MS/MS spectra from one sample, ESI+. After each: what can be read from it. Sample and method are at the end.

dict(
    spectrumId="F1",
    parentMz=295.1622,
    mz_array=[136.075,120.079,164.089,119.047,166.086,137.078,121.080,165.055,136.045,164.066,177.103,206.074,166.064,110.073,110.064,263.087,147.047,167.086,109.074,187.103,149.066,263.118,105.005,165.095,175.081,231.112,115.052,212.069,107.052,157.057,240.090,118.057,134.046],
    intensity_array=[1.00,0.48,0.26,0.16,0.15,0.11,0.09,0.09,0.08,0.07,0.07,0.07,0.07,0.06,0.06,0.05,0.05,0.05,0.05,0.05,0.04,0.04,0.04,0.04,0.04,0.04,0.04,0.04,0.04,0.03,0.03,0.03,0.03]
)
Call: Tentatively H-Tyr-Leu-OH, CC(C)CC(NC(=O)C(N)Cc1ccc(O)cc1)C(=O)O or a related isomer (C15H22N2O4, [M+H]+). Class: Carboxylic acids and derivatives. A better scan would help confirm this. Eluted at 1.1 min.
Peak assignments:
- 109.074 C6H9N2+ (C9H14O4 lost)
- 120.079 C8H10N+ (C7H13NO4 lost)
- 136.075 C8H10NO+ (C7H13NO3 lost)
- 165.055 C9H9O3+ (C6H14N2O lost)
- 166.064 C12H8N+ (C3H15NO4 lost)
- 166.086 C9H12NO2+ (C6H11NO2 lost)

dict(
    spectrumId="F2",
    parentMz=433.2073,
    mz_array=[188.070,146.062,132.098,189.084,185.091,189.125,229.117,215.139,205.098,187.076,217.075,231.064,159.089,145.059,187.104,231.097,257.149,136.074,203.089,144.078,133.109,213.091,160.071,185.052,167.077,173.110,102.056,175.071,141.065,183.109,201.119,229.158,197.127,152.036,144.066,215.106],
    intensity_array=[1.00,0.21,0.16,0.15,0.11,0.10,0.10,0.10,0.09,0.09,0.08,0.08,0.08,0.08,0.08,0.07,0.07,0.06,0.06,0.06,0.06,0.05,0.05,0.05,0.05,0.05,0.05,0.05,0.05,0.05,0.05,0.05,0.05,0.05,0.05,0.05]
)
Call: Likely formula C21H28N4O6 ([M+H]+, ion C21H29N4O6+). A better scan would help confirm this. Eluted at 1.0 min.
Peak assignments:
- 141.065 C6H9N2O2+
- 144.066 C6H10NO3+
- 145.059 C5H9N2O3+
- 160.071 C5H10N3O3+
- 175.071 C6H11N2O4+
- 183.109 C4H15N4O4+
- 185.091 C8H13N2O3+
- 188.070 C11H10NO2+
- 197.127 C10H17N2O2+
- 213.091 C14H13O2+
- 215.106 C14H15O2+
- 215.139 C10H19N2O3+
- 217.075 C15H9N2+
- 229.117 C10H17N2O4+
- 229.158 C16H21O+
- 231.097 C9H15N2O5+
- 257.149 C12H21N2O4+ (C9H8N2O2 lost)

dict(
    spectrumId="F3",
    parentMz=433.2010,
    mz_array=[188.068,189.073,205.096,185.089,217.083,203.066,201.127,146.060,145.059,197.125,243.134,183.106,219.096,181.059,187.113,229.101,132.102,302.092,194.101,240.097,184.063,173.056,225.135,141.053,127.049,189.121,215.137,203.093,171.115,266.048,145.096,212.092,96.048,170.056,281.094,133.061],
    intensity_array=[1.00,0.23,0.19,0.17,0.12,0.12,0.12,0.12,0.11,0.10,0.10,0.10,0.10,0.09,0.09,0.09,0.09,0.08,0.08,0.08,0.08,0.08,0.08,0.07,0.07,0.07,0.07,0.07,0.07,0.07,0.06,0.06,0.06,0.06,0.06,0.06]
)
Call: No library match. No confident formula. Low-mass fragments fit 145.096 C6H13N2O2+. Eluted at 1.1 min.

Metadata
Source given for the study: animalia
Acquired on: maXis
Preparation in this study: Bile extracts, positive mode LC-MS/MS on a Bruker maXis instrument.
Material: bile
Method: positive mode LC-MS/MS, maXis
Data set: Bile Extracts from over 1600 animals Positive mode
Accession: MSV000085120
